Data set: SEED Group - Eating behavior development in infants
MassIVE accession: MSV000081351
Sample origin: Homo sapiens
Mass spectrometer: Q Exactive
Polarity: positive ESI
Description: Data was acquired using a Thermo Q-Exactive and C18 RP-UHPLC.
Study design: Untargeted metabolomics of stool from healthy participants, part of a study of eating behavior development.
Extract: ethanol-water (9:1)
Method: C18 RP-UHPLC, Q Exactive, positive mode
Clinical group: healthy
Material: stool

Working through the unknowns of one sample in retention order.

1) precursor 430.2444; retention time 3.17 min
70.0655:31(C4H8N+)  72.0811:27(C4H10N+)  81.0700:7(C6H9+)  84.0445:7(C4H6NO+)  84.0809:22(C5H10N+)  86.0966:100(C5H12N+)  87.0998:6  101.0598:6(C5H9O2+)  115.0390:7(C5H7O3+)  120.0808:10(C8H10N+)  123.1168:23(C9H15+)  129.1023:13  136.0760:9(C8H10NO+)  159.0654:19(C7H11O4+)  173.1285:11  199.1806:12  201.1232:7  203.1391:7  216.1233:71(C10H18NO4+)  227.1757:8  230.1388:19(C11H20NO4+)  430.2439:21(precursor)
Interpretation: [M+H]+ of C21H35NO8; best candidate, uncertain: COC(=O)CCC(=O)OCCN1C(C)(C)CC(OC(=O)CCC(=O)OC)CC1(C)C. A better scan would help confirm this.
Chance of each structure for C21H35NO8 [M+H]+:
  COC(=O)CCC(=O)OCCN1C(C)(C)CC(OC(=O)CCC(=O)OC)CC1(C)C: 68%
  none of these: 32%

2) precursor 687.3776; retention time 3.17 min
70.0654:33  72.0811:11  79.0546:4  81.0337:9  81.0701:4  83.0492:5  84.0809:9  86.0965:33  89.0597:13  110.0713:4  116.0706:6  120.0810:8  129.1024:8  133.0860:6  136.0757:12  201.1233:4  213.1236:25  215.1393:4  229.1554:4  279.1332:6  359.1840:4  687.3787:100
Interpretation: Small ions: 136.0757 C8H10NO+, 133.0860 C6H13O3+, 129.1024 C6H13N2O+, 120.0810 C8H10N+, 116.0706 C5H10NO2+, 89.0597 C4H9O2+, 86.0965 C5H12N+, 84.0809 C5H10N+, 83.0492 C5H7O+, 81.0701 C6H9+, 81.0337 C5H5O+, 79.0546 C6H7+, 72.0811 C4H10N+, 70.0654 C4H8N+. Often a marker: 136.0757 (tyrosine immonium), 133.0860 (polyethylene glycol unit), 120.0810 (phenylalanine immonium); isomers are possible.

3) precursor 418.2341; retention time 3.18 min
70.0654:22(C4H8N+)  72.0810:12(C4H10N+)  84.0809:12(C5H10N+)  86.0965:73(C5H12N+)  89.0597:8  110.0713:6(C5H8N3+)  120.0808:14(C8H10N+)  124.0755:6(C7H10NO+)  129.1022:7(C6H13N2O+)  132.1019:8(C6H14NO2+)  166.0862:7(C9H12NO2+)  180.1018:26(C10H14NO2+)  187.1443:10(C9H19N2O2+)  188.0705:7(C11H10NO2+)  212.1282:7(C11H18NO3+)  230.1387:34(C11H20NO4+)  258.1338:6(C12H20NO5+)  293.1490:19(C15H21N2O4+)  294.1569:100(C15H22N2O4+•)  295.1601:9  303.1691:10(C17H23N2O3+)  418.2343:69(precursor)
Interpretation: Tentative composition C22H32N3O5+. A better scan would help confirm this.

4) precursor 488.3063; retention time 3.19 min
70.0654:48  72.0810:26  84.0445:7  84.0809:25  86.0965:100  87.0441:36(C4H7O2+)  89.0597:46(C4H9O2+)  110.0712:11  116.0705:8  120.0807:19  129.1022:14  131.0701:7(C6H11O3+)  132.1017:6  133.0859:21(C6H13O3+)  136.0758:11  173.1284:6  183.1495:7  197.1289:9  199.1803:10  243.1332:8  259.1067:6  345.1562:6
Interpretation: The ion is C21H46NO11+. A better scan would help confirm this.

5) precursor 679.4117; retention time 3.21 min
70.0654:2  72.0811:1  73.0650:2  86.0965:4  87.0441:17(C4H7O2+)  89.0597:100(C4H9O2+ (piece *CCOCCO))  90.0631:2  107.0703:2  117.0910:2  120.0809:1  131.0703:4(C6H11O3+)  133.0859:52(C6H13O3+ (piece *CCOCCOCCO))  134.0892:1  175.0967:2  177.1121:10(C8H17O4+ (piece *CCOCCOCCOCCO))  447.3473:2
Interpretation: [M+H]+ of C30H62O16, probably HO-PEG15-OH, OCCOCCOCCOCCOCCOCCOCCOCCOCCOCCOCCOCCOCCOCCOCCO. Class: Organooxygen compounds.
Chance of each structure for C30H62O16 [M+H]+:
  HO-PEG15-OH, OCCOCCOCCOCCOCCOCCOCCOCCOCCOCCOCCOCCOCCOCCOCCO: 86%
  none of these: 14%

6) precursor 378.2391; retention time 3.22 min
55.0547:3  70.0654:12(C4H8N+)  72.0810:78(C4H10N+)  84.0809:3  86.0965:100(C5H12N+)  87.0998:3  89.0597:4  120.0808:69(C8H10N+)  121.0842:3  166.0863:9(C9H12NO2+)  185.1648:72(C10H21N2O+)  186.1685:3  213.1597:24(C11H21N2O2+)  218.1385:2  219.1494:19(C13H19N2O+)  229.1546:3  230.1580:3  233.1648:12(C14H21N2O+)  247.1441:5(C14H19N2O2+)  261.1592:3  279.1699:10(C15H23N2O3+ loss of C5H9NO)  315.1700:3
Interpretation: [M+H]+ of C20H31N3O4; a weak lead is Val-Ile-Phe, CCC(C)C(NC(=O)C(N)C(C)C)C(=O)NC(Cc1ccccc1)C(=O)O or something close to it. Class: Polypeptides.
Chance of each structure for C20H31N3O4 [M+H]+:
  Val-Leu-Phe, CC(C)CC(NC(=O)C(N)C(C)C)C(=O)NC(Cc1ccccc1)C(=O)O: 19%
  Val-Ile-Phe, CCC(C)C(NC(=O)C(N)C(C)C)C(=O)NC(Cc1ccccc1)C(=O)O: 8%
  none of these: 73%

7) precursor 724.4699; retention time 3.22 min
70.0654:10  72.0810:7  79.0543:9(C6H7+)  81.0336:12(C5H5O+)  81.0700:5(C6H9+)  83.0492:8(C5H7O+)  86.0965:30  87.0441:23(C4H7O2+)  89.0598:100(C4H9O2+)  91.0541:5(C7H7+)  95.0491:6(C6H7O+)  103.0390:18(C4H7O3+)  105.0699:5(C8H9+)  120.0808:7  131.0704:5(C6H11O3+)  131.0856:5(C10H11+)  133.0859:50(C6H13O3+)  136.0758:5  159.1129:8  177.1126:10(C8H17O4+)  187.1079:6  447.3448:5
Interpretation: Tentative composition C32H70NO16+.

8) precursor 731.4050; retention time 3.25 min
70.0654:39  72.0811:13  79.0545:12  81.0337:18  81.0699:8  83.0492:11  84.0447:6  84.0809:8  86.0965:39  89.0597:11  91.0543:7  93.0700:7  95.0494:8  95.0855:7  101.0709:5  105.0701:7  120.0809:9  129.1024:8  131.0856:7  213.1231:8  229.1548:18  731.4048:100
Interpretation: Small ions: 131.0856 C10H11+, 129.1024 C6H13N2O+, 120.0809 C8H10N+, 105.0701 C8H9+, 101.0709 C4H9N2O+, 95.0855 C7H11+, 95.0494 C6H7O+, 93.0700 C7H9+, 91.0543 C7H7+, 89.0597 C4H9O2+, 86.0965 C5H12N+, 84.0809 C5H10N+, 84.0447 C4H6NO+, 83.0492 C5H7O+, 81.0699 C6H9+, 81.0337 C5H5O+, 79.0545 C6H7+, 72.0811 C4H10N+, 70.0654 C4H8N+. Often a marker: 120.0809 (phenylalanine immonium), 91.0543 (benzyl or tropylium), 89.0597 (polyethylene glycol unit); isomers are possible.

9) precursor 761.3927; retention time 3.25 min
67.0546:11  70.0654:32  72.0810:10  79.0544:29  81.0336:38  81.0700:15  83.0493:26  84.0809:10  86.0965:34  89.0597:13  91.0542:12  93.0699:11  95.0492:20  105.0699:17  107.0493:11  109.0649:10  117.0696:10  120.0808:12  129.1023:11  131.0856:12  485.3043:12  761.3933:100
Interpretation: Small ions: 131.0856 C10H11+, 129.1023 C6H13N2O+, 120.0808 C8H10N+, 117.0696 C9H9+, 109.0649 C7H9O+, 107.0493 C7H7O+, 105.0699 C8H9+, 95.0492 C6H7O+, 93.0699 C7H9+, 91.0542 C7H7+, 89.0597 C4H9O2+, 86.0965 C5H12N+, 84.0809 C5H10N+, 83.0493 C5H7O+, 81.0700 C6H9+, 81.0336 C5H5O+, 79.0544 C6H7+, 72.0810 C4H10N+, 70.0654 C4H8N+, 67.0546 C5H7+. Often a marker: 120.0808 (phenylalanine immonium), 91.0542 (benzyl or tropylium), 89.0597 (polyethylene glycol unit); isomers are possible.

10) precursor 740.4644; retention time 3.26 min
73.0650:2  87.0442:18(C4H7O2+)  89.0598:100(C4H9O2+ (piece *CCOCCO))  90.0631:2  117.0909:2  131.0703:5(C6H11O3+)  133.0860:56(C6H13O3+ (piece *CCOCCOCCO))  134.0893:2  175.0967:3  177.1122:12(C8H17O4+ (piece *CCOCCOCCOCCO))  221.1387:2  447.3466:1
Interpretation: [M+NH4]+ of C32H66O17, probably HO-PEG16-OH, OCCOCCOCCOCCOCCOCCOCCOCCOCCOCCOCCOCCOCCOCCOCCOCCO. Class: Organooxygen compounds.
Chance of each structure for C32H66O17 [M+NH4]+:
  HO-PEG16-OH, OCCOCCOCCOCCOCCOCCOCCOCCOCCOCCOCCOCCOCCOCCOCCOCCO: 84%
  none of these: 16%

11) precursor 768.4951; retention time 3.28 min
67.0546:6(C5H7+)  70.0654:18  79.0544:13(C6H7+)  81.0337:25(C5H5O+)  81.0700:8(C6H9+)  83.0493:12(C5H7O+)  86.0965:20  87.0442:21(C4H7O2+)  89.0598:100(C4H9O2+)  91.0542:9(C7H7+)  93.0700:7(C7H9+)  95.0492:10(C6H7O+)  103.0391:11(C4H7O3+)  105.0698:8(C8H9+)  117.0700:6(C9H9+)  120.0811:7  131.0704:7(C6H11O3+)  131.0855:9(C10H11+)  133.0860:59(C6H13O3+)  177.1126:12(C8H17O4+)  182.0813:6(C9H12NO3+)  213.1237:9
Interpretation: The ion is C34H74NO17+. Class: Organooxygen compounds. A better scan would help confirm this.

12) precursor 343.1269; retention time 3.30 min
70.0654:42(C4H8N+)  72.0810:40(C4H10N+)  84.0808:24(C5H10N+)  86.0965:100(C5H12N+)  112.1120:97(C7H14N+)  113.1152:10  116.0705:8(C5H10NO2+)  120.0807:46(C8H10N+)  129.1021:12(C6H13N2O+)  132.1018:8(C6H14NO2+)  136.0757:11(C8H10NO+)  146.1174:9(C7H16NO2+)  171.1491:19  183.1491:18  211.1077:12(C10H15N2O3+)  225.1962:29  226.1995:8  229.1549:10  281.1255:39(C15H18N2NaO2+ loss of CH2O3)  325.1156:100(C16H18N2NaO4+ loss of H2O)  326.1229:8  343.1265:67(precursor)
Interpretation: Tentative composition C16H20N2NaO5+.

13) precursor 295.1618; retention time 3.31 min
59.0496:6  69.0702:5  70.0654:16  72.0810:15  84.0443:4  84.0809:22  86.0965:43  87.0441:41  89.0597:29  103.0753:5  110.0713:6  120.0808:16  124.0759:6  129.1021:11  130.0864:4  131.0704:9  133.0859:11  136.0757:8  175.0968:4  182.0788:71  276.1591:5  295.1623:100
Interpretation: Small ions: 133.0859 C6H13O3+, 131.0704 C6H11O3+, 130.0864 C6H12NO2+, 124.0759 C7H10NO+, 103.0753 C5H11O2+, 89.0597 C4H9O2+, 87.0441 C4H7O2+, 86.0965 C5H12N+, 84.0809 C5H10N+, 84.0443 C4H6NO+, 72.0810 C4H10N+, 70.0654 C4H8N+, 69.0702 C5H9+, 59.0496 C3H7O+. Often a marker: 133.0859 (polyethylene glycol unit), 89.0597 (polyethylene glycol unit), 86.0965 (leucine or isoleucine immonium); isomers are possible.

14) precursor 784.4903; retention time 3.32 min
73.0286:1  73.0650:3  87.0441:21(C4H7O2+)  89.0597:100(C4H9O2+ (piece *CCOCCO))  90.0630:1  117.0909:2  131.0703:5(C6H11O3+)  133.0859:54(C6H13O3+ (piece *CCOCCOCCO))  134.0892:1  175.0965:3  177.1120:12(C8H17O4+ (piece *CCOCCOCCOCCO))  221.1384:2  447.3452:1
Interpretation: [M+NH4]+ of C34H70O18, probably HO-PEG17-OH, OCCOCCOCCOCCOCCOCCOCCOCCOCCOCCOCCOCCOCCOCCOCCOCCOCCO. Class: Organooxygen compounds.
Chance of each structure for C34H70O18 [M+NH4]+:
  HO-PEG17-OH, OCCOCCOCCOCCOCCOCCOCCOCCOCCOCCOCCOCCOCCOCCOCCOCCOCCO: 87%
  none of these: 13%

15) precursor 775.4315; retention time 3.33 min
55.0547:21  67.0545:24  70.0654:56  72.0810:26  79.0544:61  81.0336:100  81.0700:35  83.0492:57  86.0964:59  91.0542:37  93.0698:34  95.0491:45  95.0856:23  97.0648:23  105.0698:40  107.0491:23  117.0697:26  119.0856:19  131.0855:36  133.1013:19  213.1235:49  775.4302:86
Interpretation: Small ions: 133.1013 C10H13+, 131.0855 C10H11+, 119.0856 C9H11+, 117.0697 C9H9+, 107.0491 C7H7O+, 105.0698 C8H9+, 97.0648 C6H9O+, 95.0856 C7H11+, 95.0491 C6H7O+, 93.0698 C7H9+, 91.0542 C7H7+, 86.0964 C5H12N+, 83.0492 C5H7O+, 81.0700 C6H9+, 81.0336 C5H5O+, 79.0544 C6H7+, 72.0810 C4H10N+, 70.0654 C4H8N+, 67.0545 C5H7+, 55.0547 C4H7+. Often a marker: 91.0542 (benzyl or tropylium), 86.0964 (leucine or isoleucine immonium), 70.0654 (proline immonium); isomers are possible.

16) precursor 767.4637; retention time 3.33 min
70.0654:4  73.0650:3  79.0544:5(C6H7+)  81.0336:7(C5H5O+)  81.0699:3  83.0492:4  86.0965:7  87.0441:22(C4H7O2+)  89.0597:100(C4H9O2+ (piece *CCOCCO))  91.0541:2  93.0698:2  95.0491:3  105.0698:3  107.0703:2  117.0910:2  120.0806:3  131.0703:5(C6H11O3+)  131.0851:3  133.0858:53(C6H13O3+ (piece *CCOCCOCCO))  175.0965:3  177.1121:10(C8H17O4+ (piece *CCOCCOCCOCCO))  447.3464:3
Interpretation: [M+H]+ of C34H70O18, probably HO-PEG17-OH, OCCOCCOCCOCCOCCOCCOCCOCCOCCOCCOCCOCCOCCOCCOCCOCCOCCO. Class: Organooxygen compounds. A better scan would help confirm this.
Chance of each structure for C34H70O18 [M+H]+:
  HO-PEG17-OH, OCCOCCOCCOCCOCCOCCOCCOCCOCCOCCOCCOCCOCCOCCOCCOCCOCCO: 75%
  none of these: 25%

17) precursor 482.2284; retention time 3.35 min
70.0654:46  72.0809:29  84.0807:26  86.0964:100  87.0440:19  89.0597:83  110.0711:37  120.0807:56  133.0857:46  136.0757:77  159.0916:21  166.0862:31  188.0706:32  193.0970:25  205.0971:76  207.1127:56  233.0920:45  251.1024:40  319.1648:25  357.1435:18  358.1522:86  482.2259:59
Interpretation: Small ions: 159.0916 C10H11N2+, 136.0757 C8H10NO+, 120.0807 C8H10N+, 110.0711 C5H8N3+, 89.0597 C4H9O2+, 87.0440 C4H7O2+, 86.0964 C5H12N+, 84.0807 C5H10N+, 72.0809 C4H10N+, 70.0654 C4H8N+. Often a marker: 159.0916 (tryptophan immonium), 136.0757 (tyrosine immonium), 120.0807 (phenylalanine immonium); isomers are possible. Formula candidates: C26H32N3O6+, score 0.49.

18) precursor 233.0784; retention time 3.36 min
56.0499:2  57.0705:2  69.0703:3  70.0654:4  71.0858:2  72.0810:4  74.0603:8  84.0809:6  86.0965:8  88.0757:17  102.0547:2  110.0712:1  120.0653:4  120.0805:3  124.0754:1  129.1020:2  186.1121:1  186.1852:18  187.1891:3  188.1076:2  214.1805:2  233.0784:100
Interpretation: Small ions: 120.0653 C4H10NO3+, 110.0712 C5H8N3+, 102.0547 C4H8NO2+, 88.0757 C4H10NO+, 86.0965 C5H12N+, 84.0809 C5H10N+, 74.0603 C3H8NO+, 72.0810 C4H10N+, 71.0858 C5H11+, 70.0654 C4H8N+, 69.0703 C5H9+, 57.0705 C4H9+, 56.0499 C3H6N+. Often a marker: 86.0965 (leucine or isoleucine immonium), 84.0809 (lysine or pipecolate immonium), 70.0654 (proline immonium); isomers are possible.

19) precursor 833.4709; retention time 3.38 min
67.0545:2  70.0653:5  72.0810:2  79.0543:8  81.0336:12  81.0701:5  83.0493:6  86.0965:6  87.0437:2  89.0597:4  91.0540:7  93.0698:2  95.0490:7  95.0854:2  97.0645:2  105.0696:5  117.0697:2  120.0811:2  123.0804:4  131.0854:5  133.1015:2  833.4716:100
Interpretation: Small ions: 133.1015 C10H13+, 131.0854 C10H11+, 123.0804 C8H11O+, 120.0811 C8H10N+, 117.0697 C9H9+, 105.0696 C8H9+, 95.0854 C7H11+, 93.0698 C7H9+, 91.0540 C7H7+, 89.0597 C4H9O2+, 87.0437 C4H7O2+, 86.0965 C5H12N+, 83.0493 C5H7O+, 81.0701 C6H9+, 81.0336 C5H5O+, 79.0543 C6H7+, 72.0810 C4H10N+, 70.0653 C4H8N+, 67.0545 C5H7+. Often a marker: 120.0811 (phenylalanine immonium), 91.0540 (benzyl or tropylium), 89.0597 (polyethylene glycol unit); isomers are possible.

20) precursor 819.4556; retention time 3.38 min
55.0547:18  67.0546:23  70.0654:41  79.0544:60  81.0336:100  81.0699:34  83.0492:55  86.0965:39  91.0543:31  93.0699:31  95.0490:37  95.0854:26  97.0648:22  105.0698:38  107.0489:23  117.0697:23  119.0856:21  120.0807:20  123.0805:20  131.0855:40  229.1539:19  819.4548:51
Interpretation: Small ions: 131.0855 C10H11+, 123.0805 C8H11O+, 120.0807 C8H10N+, 119.0856 C9H11+, 117.0697 C9H9+, 105.0698 C8H9+, 97.0648 C6H9O+, 95.0854 C7H11+, 93.0699 C7H9+, 91.0543 C7H7+, 86.0965 C5H12N+, 83.0492 C5H7O+, 81.0699 C6H9+, 81.0336 C5H5O+, 79.0544 C6H7+, 70.0654 C4H8N+, 67.0546 C5H7+, 55.0547 C4H7+. Often a marker: 120.0807 (phenylalanine immonium), 91.0543 (benzyl or tropylium), 86.0965 (leucine or isoleucine immonium); isomers are possible.

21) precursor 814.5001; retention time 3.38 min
59.0495:10(C3H7O+)  70.0654:5  79.0543:8(C6H7+)  81.0336:15(C5H5O+)  81.0700:4(C6H9+)  83.0492:8(C5H7O+)  86.0964:8  87.0440:100(C4H7O2+)  89.0597:98(C4H9O2+)  91.0542:7(C7H7+)  93.0698:5(C7H9+)  95.0490:8(C6H7O+)  95.0854:5(C7H11+)  103.0752:11(C5H11O2+)  105.0698:6(C8H9+)  113.0596:6(C6H9O2+)  131.0702:28(C6H11O3+)  131.0849:6(C10H11+)  133.0858:57(C6H13O3+)  175.0965:17(C8H15O4+)  177.1121:18(C8H17O4+)  447.3466:6(C28H47O4+)
Interpretation: Likely formula C35H72O19 ([M+NH4]+, ion C35H76NO19+). A better scan would help confirm this.
Chance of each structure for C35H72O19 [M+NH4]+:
  OCCOCCOCCOCCOCCOCCOCCOCCOCCOCCOCCOCCOCCOCCOCCOCCOCC(O)CO (in silico): 6%
  OCCOCCOCCOCCOCC(COCCOCCOCCO)(COCCOCCOCCOCCO)COCCOCCOCCOCCO: 4%
  none of these: 90%

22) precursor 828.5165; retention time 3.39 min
73.0286:2  73.0650:3  79.0545:2  81.0336:2  83.0493:1  86.0965:1  87.0441:24(C4H7O2+)  89.0597:100(C4H9O2+ (piece *CCOCCO))  90.0629:2  95.0491:1  103.0390:1  107.0704:1  113.0598:2  117.0909:2  131.0703:7(C6H11O3+)  131.0858:1  133.0859:57(C6H13O3+ (piece *CCOCCOCCO))  134.0889:1  175.0967:4  177.1121:11(C8H17O4+ (piece *CCOCCOCCOCCO))  221.1382:2  447.3471:2
Interpretation: [M+NH4]+ of C36H74O19, probably OCCOCCOCCOCCOCCOCCOCCOCCOCCOCCOCCOCCOCCOCCOCCOCCOCCOCCO. Class: Organooxygen compounds.
Chance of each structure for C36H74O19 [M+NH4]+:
  OCCOCCOCCOCCOCCOCCOCCOCCOCCOCCOCCOCCOCCOCCOCCOCCOCCOCCO: 70%
  none of these: 30%
